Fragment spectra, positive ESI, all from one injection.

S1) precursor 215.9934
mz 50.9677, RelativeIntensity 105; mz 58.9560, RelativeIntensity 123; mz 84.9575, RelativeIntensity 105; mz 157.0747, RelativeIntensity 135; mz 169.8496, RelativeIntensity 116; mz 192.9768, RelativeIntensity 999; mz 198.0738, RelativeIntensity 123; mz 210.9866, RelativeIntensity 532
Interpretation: Likely inorganic or metal-containing ion. Elutes at 35 s.

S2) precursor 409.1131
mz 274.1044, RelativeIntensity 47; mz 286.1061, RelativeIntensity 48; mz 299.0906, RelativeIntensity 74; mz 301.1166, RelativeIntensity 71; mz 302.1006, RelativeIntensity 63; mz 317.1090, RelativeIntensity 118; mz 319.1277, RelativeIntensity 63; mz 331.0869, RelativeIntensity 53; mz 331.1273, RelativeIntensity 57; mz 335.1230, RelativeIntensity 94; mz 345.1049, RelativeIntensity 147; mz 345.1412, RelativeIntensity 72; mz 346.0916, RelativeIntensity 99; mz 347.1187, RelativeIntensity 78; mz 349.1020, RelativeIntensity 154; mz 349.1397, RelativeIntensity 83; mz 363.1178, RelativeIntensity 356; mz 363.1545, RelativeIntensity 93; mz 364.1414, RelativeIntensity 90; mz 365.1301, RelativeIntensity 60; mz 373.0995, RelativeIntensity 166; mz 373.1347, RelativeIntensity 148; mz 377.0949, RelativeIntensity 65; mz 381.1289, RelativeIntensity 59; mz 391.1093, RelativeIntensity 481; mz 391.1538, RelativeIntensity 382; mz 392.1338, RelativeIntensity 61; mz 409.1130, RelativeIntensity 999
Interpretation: Mass differences fit HCl to 373.1347. Elutes at 107 s.

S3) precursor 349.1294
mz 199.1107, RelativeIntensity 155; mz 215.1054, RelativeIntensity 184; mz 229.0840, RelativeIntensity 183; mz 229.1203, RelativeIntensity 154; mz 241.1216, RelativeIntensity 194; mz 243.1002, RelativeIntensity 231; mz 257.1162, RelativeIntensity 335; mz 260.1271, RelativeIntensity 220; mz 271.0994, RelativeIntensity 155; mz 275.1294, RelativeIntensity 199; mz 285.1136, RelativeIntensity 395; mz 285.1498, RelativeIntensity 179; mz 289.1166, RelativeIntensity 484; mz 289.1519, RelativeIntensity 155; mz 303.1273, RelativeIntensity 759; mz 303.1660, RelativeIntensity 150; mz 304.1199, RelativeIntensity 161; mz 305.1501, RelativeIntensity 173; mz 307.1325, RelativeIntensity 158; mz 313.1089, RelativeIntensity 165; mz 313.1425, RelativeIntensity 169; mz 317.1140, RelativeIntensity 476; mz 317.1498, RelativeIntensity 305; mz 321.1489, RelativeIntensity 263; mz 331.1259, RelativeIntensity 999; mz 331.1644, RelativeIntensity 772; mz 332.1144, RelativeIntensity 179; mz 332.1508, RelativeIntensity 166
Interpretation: Mass differences fit CH2O2 + H2O to 285.1136, C2H2O3 to 275.1294. Elutes at 222 s.

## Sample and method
Source given for the study: environmental samples
Instrument: Q Exactive
Study design: Deep (>500 m) Pacific Ocean seawater samples from several sites were analysed for refractory dissolved organic matter by untargeted mass spectrometry. The design is descriptive across sampling sites, with blanks and standards as controls.
Setting: California Current Ecosystem, deep water (>500 m)
Material: deep seawater dissolved organic matter
Dataset: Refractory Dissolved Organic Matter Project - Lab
